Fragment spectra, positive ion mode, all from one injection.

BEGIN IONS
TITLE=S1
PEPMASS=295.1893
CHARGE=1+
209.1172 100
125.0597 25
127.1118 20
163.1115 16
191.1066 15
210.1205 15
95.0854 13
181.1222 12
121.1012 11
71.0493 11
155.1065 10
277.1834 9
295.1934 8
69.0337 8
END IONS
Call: Likely formula C17H26O4 ([M+H]+, ion C17H27O4+). Estimated probability 0.88. RT = 3.4 min.
Peaks: 295.1934: C17H27O4+ (precursor); 209.1172: C12H17O3+ loss of C5H10O; 191.1066: C12H15O2+; 181.1222: C11H17O2+; 163.1115: C11H15O+; 155.1065: C9H15O2+; 127.1118: C8H15O+; 125.0597: C7H9O2+; 95.0854: C7H11+; 71.0493: C4H7O+; 69.0337: C4H5O+

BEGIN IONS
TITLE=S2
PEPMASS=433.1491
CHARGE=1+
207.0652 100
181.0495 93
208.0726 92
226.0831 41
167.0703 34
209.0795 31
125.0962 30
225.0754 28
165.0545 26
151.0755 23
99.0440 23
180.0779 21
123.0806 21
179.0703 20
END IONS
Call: Likely formula C22H24O9 ([M+H]+, ion C22H25O9+). Estimated probability 0.80. RT = 3.3 min.
Possible structures for C22H24O9 [M+H]+ (probability): COc1cc(C(C)=O)ccc1OC(CO)C(=O)c1cc(OC)c(OC(C)=O)c(OC)c1 (0.12); COc1cc(C(=O)C(CO)Oc2c(OC)cc(C=CC=O)cc2OC)cc(OC)c1O (in silico) (0.11); not listed (0.77)
Peaks: 225.0754: C11H13O5+; 209.0795: C11H13O4+; 207.0652: C11H11O4+; 181.0495: C9H9O4+; 179.0703: C10H11O3+; 167.0703: C9H11O3+; 165.0545: C9H9O3+; 151.0755: C9H11O2+; 99.0440: C5H7O2+

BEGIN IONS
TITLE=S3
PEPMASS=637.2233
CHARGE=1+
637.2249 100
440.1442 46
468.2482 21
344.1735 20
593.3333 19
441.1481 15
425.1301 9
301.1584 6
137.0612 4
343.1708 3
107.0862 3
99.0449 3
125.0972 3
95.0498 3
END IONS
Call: Likely formula C32H38O12 ([M+Na]+, ion C32H38NaO12+). Estimated probability 0.75. RT = 3.4 min.
Possible structures for C32H38O12 [M+Na]+ (probability): buddlenol C, COc1cc(C(O)C(CO)Oc2c(OC)cc(C3OCC4C(c5cc(OC)c(O)c(OC)c5)OCC34)cc2OC)ccc1O (0.13); COc1ccc(C(O)C(CO)Oc2c(OC)cc(C3OCC4C(c5cc(OC)c(O)c(OC)c5)OCC34)cc2OC)cc1O (0.05); not listed (0.82)
Peaks: 637.2249: C32H38NaO12+ (precursor); 107.0862: C8H11+; 99.0449: C5H7O2+; 95.0498: C6H7O+

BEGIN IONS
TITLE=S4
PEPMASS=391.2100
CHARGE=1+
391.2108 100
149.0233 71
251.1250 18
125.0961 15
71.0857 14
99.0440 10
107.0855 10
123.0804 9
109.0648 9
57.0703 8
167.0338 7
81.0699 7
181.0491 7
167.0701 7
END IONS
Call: Likely formula C20H32O6 ([M+Na]+, ion C20H32NaO6+). Estimated probability 0.73. RT = 3.3 min.
Peaks: 391.2108: C20H32NaO6+ (precursor); 251.1250: C12H20NaO4+; 181.0491: C9H9O4+; 167.0701: C9H11O3+; 167.0338: C8H7O4+; 149.0233: C8H5O3+; 109.0648: C7H9O+; 107.0855: C8H11+; 99.0440: C5H7O2+; 81.0699: C6H9+; 71.0857: C5H11+; 57.0703: C4H9+

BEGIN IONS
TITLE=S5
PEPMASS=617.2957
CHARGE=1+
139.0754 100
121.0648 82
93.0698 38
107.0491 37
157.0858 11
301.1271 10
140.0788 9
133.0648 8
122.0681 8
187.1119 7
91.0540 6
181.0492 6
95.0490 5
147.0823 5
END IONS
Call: Ion formula probably C33H45O11+. Estimated probability 0.79. RT = 3.3 min.
Peaks: 301.1271: C14H21O7+; 187.1119: C13H15O+; 181.0492: C9H9O4+; 157.0858: C8H13O3+; 139.0754: C8H11O2+; 133.0648: C9H9O+; 121.0648: C8H9O+; 107.0491: C7H7O+; 95.0490: C6H7O+; 93.0698: C7H9+; 91.0540: C7H7+

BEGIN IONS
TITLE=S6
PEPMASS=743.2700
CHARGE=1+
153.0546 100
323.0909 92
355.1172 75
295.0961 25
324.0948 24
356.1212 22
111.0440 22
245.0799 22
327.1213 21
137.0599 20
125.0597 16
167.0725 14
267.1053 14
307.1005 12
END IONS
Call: Ion formula probably C41H43O13+. Another ion of the same compound would help confirm this. Estimated probability 0.57. RT = 3.4 min.
Peaks: 355.1172: C20H19O6+; 327.1213: C19H19O5+; 323.0909: C19H15O5+; 307.1005: C12H19O9+; 295.0961: C18H15O4+; 267.1053: C10H19O8+; 245.0799: C14H13O4+; 153.0546: C8H9O3+; 137.0599: C8H9O2+; 125.0597: C7H9O2+; 111.0440: C6H7O2+

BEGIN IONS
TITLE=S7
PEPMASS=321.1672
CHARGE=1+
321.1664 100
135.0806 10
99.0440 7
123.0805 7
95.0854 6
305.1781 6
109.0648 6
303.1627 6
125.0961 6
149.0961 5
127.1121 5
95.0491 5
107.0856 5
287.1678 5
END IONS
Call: Likely formula C16H26O5 ([M+Na]+, ion C16H26NaO5+). This scan alone may not settle the call. Estimated probability 0.72. RT = 3.4 min.
Peaks: 321.1664: C16H26NaO5+ (precursor); 127.1121: C8H15O+; 109.0648: C7H9O+; 107.0856: C8H11+; 99.0440: C5H7O2+; 95.0854: C7H11+; 95.0491: C6H7O+

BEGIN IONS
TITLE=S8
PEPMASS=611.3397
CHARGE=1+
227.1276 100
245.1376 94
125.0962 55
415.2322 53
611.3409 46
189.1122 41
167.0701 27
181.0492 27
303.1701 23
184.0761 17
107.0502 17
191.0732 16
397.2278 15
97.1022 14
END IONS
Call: Ion formula probably C33H47N4O7+. This scan alone may not settle the call. Estimated probability 0.64. RT = 3.4 min.
Peaks: 611.3409: C33H47N4O7+ (precursor); 415.2322: C22H31N4O4+; 303.1701: C17H23N2O3+; 184.0761: C12H10NO+; 167.0701: C9H11O3+; 107.0502: C7H7O+; 97.1022: C7H13+

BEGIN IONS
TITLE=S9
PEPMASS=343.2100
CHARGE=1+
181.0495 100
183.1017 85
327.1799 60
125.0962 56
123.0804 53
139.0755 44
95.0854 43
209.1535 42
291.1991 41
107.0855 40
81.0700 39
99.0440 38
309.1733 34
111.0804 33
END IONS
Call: Ion formula probably C18H31O6+. This scan alone may not settle the call. Estimated probability 0.81. RT = 3.4 min.
Peaks: 327.1799: C17H27O6+ loss of CH4; 209.1535: C13H21O2+; 183.1017: C10H15O3+; 181.0495: C9H9O4+; 139.0755: C8H11O2+; 111.0804: C7H11O+; 107.0855: C8H11+; 99.0440: C5H7O2+; 95.0854: C7H11+; 81.0700: C6H9+

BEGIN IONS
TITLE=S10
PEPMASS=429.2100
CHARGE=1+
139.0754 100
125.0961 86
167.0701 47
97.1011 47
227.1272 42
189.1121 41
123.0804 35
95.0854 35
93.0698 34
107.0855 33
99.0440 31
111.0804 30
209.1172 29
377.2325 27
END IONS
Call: Tentative formulas, best first: C21H33O9+ 0.76; C19H34NaO9+ 0.09. If right, neutral C21H32O9, [M+H]+. Under C21H33O9+: peaks explained: 227.1272 C12H19O4+, 209.1172 C12H17O3+, 189.1121 C9H17O4+, 167.0701 C9H11O3+, 139.0754 C8H11O2+, 111.0804 C7H11O+, 107.0855 C8H11+, 99.0440 C5H7O2+, 97.1011 C7H13+, 95.0854 C7H11+, 93.0698 C7H9+. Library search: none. RT = 3.4 min

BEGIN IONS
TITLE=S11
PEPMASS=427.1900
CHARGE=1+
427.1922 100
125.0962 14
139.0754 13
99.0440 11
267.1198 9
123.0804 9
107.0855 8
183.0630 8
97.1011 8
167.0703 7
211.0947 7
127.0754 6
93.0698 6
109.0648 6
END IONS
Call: Fragments with one fitting formula: 107.0855 C8H11+, 97.1011 C7H13+, 93.0698 C7H9+. Formula: undetermined. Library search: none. RT = 3.4 min

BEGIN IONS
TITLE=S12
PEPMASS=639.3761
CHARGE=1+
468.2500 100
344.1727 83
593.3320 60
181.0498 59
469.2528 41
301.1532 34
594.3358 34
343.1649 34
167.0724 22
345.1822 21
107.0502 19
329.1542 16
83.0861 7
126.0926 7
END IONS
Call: Likely formula C35H50N4O7 ([M+H]+, ion C35H51N4O7+). Class: Tetrapyrroles and derivatives. This scan alone may not settle the call. Estimated probability 0.86. RT = 3.3 min.
Peaks: 593.3320: C33H45N4O6+ loss of C2H6O; 468.2500: C26H34N3O5+; 343.1649: C19H23N2O4+; 329.1542: C23H21O2+; 126.0926: C7H12NO+; 107.0502: C7H7O+; 83.0861: C6H11+

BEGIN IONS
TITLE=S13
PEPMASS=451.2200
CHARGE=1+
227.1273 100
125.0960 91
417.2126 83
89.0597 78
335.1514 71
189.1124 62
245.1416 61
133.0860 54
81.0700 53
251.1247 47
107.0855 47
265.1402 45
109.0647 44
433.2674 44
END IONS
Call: Fragments with one fitting formula: 107.0855 C8H11+, 89.0597 C4H9O2+, 81.0700 C6H9+. Possible markers: 89.0597 (polyethylene glycol unit). Formula: undetermined. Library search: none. RT = 3.3 min

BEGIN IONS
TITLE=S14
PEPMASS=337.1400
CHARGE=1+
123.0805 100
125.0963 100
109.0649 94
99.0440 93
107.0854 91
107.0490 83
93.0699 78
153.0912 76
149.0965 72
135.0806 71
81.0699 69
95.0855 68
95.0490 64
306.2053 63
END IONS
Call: Likely formula C19H22O4 ([M+Na]+, ion C19H22NaO4+). Estimated probability 0.81. RT = 3.3 min.
Peaks: 153.0912: C9H13O2+; 109.0649: C7H9O+; 107.0854: C8H11+; 107.0490: C7H7O+; 99.0440: C5H7O2+; 95.0855: C7H11+; 95.0490: C6H7O+; 93.0699: C7H9+; 81.0699: C6H9+

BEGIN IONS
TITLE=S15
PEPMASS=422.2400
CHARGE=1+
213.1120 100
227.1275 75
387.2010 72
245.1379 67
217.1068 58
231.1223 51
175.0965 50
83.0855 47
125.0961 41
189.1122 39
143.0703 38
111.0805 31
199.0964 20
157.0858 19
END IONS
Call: Ion formula probably C19H36NO9+. RT = 3.4 min.
Peaks: 387.2010: C19H31O8+ loss of H2O + NH3; 245.1379: C12H21O5+; 231.1223: C11H19O5+; 227.1275: C12H19O4+; 217.1068: C10H17O5+; 213.1120: C11H17O4+; 199.0964: C10H15O4+; 189.1122: C9H17O4+; 175.0965: C8H15O4+; 157.0858: C8H13O3+; 143.0703: C7H11O3+; 111.0805: C7H11O+; 83.0855: C6H11+

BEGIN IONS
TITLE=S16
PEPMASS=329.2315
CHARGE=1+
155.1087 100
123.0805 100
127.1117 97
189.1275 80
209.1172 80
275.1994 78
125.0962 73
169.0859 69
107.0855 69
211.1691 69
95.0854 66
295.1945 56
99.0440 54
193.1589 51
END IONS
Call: Likely formula C18H32O5 ([M+H]+, ion C18H33O5+). Estimated probability 0.84. RT = 3.3 min.
Peaks: 275.1994: C18H27O2+ loss of 3 H2O; 211.1691: C13H23O2+; 193.1589: C13H21O+; 169.0859: C9H13O3+; 127.1117: C8H15O+; 107.0855: C8H11+; 99.0440: C5H7O2+; 95.0854: C7H11+

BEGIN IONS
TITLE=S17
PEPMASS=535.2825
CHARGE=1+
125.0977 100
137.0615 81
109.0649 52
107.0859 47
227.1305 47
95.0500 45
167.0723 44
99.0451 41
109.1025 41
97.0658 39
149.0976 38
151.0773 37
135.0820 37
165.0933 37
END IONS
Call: Fragments with one fitting formula: 109.1025 C8H13+, 107.0859 C8H11+, 99.0451 C5H7O2+, 97.0658 C6H9O+, 95.0500 C6H7O+. Formula: undetermined. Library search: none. RT = 3.4 min

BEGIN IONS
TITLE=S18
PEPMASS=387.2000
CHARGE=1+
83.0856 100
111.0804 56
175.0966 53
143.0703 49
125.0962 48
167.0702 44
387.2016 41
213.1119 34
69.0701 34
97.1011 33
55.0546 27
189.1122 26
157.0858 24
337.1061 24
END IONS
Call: Ion formula probably C19H31O8+. This scan alone may not settle the call. Estimated probability 0.86. RT = 3.4 min.
Peaks: 387.2016: C19H31O8+ (precursor); 213.1119: C11H17O4+; 189.1122: C9H17O4+; 175.0966: C8H15O4+; 167.0702: C9H11O3+; 157.0858: C8H13O3+; 143.0703: C7H11O3+; 111.0804: C7H11O+; 97.1011: C7H13+; 83.0856: C6H11+; 69.0701: C5H9+; 55.0546: C4H7+

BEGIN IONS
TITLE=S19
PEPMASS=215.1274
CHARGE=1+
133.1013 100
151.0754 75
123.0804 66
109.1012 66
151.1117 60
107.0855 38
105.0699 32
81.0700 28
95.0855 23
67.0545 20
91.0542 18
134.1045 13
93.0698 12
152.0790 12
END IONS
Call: Likely formula C11H18O4 ([M+H]+, ion C11H19O4+). Estimated probability 0.88. RT = 3.3 min.
Peaks: 151.1117: C10H15O+ loss of CH2O2 + H2O; 151.0754: C9H11O2+ loss of C2H8O2; 133.1013: C10H13+ loss of CH6O4; 109.1012: C8H13+; 107.0855: C8H11+; 105.0699: C8H9+; 95.0855: C7H11+; 93.0698: C7H9+; 91.0542: C7H7+; 81.0700: C6H9+; 67.0545: C5H7+

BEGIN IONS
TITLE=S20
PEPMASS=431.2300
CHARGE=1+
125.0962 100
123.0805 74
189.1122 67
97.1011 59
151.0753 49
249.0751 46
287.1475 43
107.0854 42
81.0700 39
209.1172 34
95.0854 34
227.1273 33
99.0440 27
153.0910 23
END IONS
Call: Likely formula C21H34O9 ([M+H]+, ion C21H35O9+). This scan alone may not settle the call. Estimated probability 0.81. RT = 3.3 min.
Peaks: 287.1475: C14H23O6+; 227.1273: C12H19O4+; 209.1172: C12H17O3+; 189.1122: C9H17O4+; 153.0910: C9H13O2+; 151.0753: C9H11O2+; 107.0854: C8H11+; 99.0440: C5H7O2+; 97.1011: C7H13+; 95.0854: C7H11+; 81.0700: C6H9+

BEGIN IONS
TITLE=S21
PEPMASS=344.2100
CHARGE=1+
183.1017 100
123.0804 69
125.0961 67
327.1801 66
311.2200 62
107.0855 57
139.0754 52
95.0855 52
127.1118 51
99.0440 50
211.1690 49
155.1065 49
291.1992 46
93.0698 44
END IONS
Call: Fragments with one fitting formula: 107.0855 C8H11+, 95.0855 C7H11+, 93.0698 C7H9+. Formula: undetermined. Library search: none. RT = 3.4 min

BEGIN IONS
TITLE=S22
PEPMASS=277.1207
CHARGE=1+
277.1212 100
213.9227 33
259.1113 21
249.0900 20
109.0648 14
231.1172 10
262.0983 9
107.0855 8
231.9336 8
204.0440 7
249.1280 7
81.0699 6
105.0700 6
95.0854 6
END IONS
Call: The ion is C19H17O2+. This scan alone may not settle the call. Estimated probability 0.97. RT = 3.3 min.
Peaks: 277.1212: C19H17O2+ (precursor); 259.1113: C19H15O+ loss of H2O; 249.1280: C18H17O+ loss of CO; 249.0900: C17H13O2+ loss of C2H4; 231.1172: C18H15+ loss of CH2O2; 109.0648: C7H9O+; 107.0855: C8H11+; 105.0700: C8H9+; 95.0854: C7H11+; 81.0699: C6H9+

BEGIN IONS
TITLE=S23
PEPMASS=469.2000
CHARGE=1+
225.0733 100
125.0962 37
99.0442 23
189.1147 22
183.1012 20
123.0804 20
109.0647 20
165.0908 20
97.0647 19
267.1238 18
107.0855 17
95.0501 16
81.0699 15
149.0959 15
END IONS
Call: Likely formula C21H34O10 ([M+Na]+, ion C21H34NaO10+). Estimated probability 0.88. RT = 3.4 min.
Peaks: 267.1238: C14H19O5+; 225.0733: C9H14NaO5+; 183.1012: C10H15O3+; 165.0908: C10H13O2+; 109.0647: C7H9O+; 107.0855: C8H11+; 99.0442: C5H7O2+; 97.0647: C6H9O+; 95.0501: C6H7O+; 81.0699: C6H9+

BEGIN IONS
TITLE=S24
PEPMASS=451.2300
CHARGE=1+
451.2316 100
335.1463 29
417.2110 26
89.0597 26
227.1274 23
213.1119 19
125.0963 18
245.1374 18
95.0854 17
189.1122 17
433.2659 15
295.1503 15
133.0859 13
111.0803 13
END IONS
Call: Ion formula probably C24H35O8+. Another ion of the same compound would help confirm this. Estimated probability 0.50. RT = 3.2 min.
Peaks: 451.2316: C24H35O8+ (precursor); 335.1463: C18H23O6+; 245.1374: C12H21O5+; 227.1274: C12H19O4+; 213.1119: C11H17O4+; 189.1122: C9H17O4+; 133.0859: C6H13O3+; 111.0803: C7H11O+; 95.0854: C7H11+; 89.0597: C4H9O2+

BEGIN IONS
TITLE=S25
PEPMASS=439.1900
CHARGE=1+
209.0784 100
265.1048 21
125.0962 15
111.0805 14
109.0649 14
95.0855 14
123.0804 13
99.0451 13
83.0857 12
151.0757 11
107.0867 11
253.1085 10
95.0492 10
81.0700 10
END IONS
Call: Ion formula probably C20H32NaO9+. Another ion of the same compound would help confirm this. Estimated probability 0.59. RT = 3.4 min.
Peaks: 253.1085: C13H17O5+; 209.0784: C9H14NaO4+; 151.0757: C9H11O2+; 111.0805: C7H11O+; 109.0649: C7H9O+; 107.0867: C8H11+; 99.0451: C5H7O2+; 95.0855: C7H11+; 95.0492: C6H7O+; 83.0857: C6H11+; 81.0700: C6H9+

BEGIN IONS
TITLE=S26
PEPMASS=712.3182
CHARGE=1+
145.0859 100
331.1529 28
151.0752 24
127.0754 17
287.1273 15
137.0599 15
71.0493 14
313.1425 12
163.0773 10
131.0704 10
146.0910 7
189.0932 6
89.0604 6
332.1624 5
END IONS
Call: Ion formula probably C34H50NO15+. Estimated probability 0.77. RT = 3.3 min.
Peaks: 332.1624: C22H22NO2+; 331.1529: C19H23O5+; 313.1425: C19H21O4+; 287.1273: C17H19O4+; 151.0752: C9H11O2+; 145.0859: C7H13O3+; 137.0599: C8H9O2+; 131.0704: C6H11O3+; 127.0754: C7H11O2+; 89.0604: C4H9O2+; 71.0493: C4H7O+

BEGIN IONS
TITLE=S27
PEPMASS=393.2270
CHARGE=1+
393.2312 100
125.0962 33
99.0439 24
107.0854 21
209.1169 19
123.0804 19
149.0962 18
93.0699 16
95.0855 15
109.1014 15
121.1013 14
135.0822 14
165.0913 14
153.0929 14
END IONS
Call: Fragments with one fitting formula: 109.1014 C8H13+, 107.0854 C8H11+, 95.0855 C7H11+, 93.0699 C7H9+. Tentative formulas, best first: C22H33O6+ 0.37. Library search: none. RT = 3.3 min

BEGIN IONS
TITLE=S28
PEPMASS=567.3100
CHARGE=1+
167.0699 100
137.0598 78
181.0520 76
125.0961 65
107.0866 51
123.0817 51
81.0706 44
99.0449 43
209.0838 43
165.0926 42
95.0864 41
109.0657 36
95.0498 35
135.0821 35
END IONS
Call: Fragments with one fitting formula: 109.0657 C7H9O+, 107.0866 C8H11+, 99.0449 C5H7O2+, 95.0864 C7H11+, 81.0706 C6H9+. Formula: undetermined. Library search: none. RT = 3.4 min

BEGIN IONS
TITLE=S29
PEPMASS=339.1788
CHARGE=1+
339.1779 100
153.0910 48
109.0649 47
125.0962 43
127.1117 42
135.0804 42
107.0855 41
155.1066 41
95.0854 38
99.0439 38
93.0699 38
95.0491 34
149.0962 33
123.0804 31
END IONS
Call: Ion formula probably C16H28NaO6+. Another ion of the same compound would help confirm this. Estimated probability 0.61. RT = 3.4 min.
Peaks: 339.1779: C16H28NaO6+ (precursor); 155.1066: C9H15O2+; 153.0910: C9H13O2+; 127.1117: C8H15O+; 109.0649: C7H9O+; 107.0855: C8H11+; 99.0439: C5H7O2+; 95.0854: C7H11+; 95.0491: C6H7O+; 93.0699: C7H9+

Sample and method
Organism or sample type: Homo sapiens
Mass spectrometer: Q Exactive
Preparation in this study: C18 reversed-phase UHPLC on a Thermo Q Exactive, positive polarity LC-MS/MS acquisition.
Material: feces
Method: C18 RP-UHPLC, positive mode, Q Exactive
Title: ONR HumanStudy
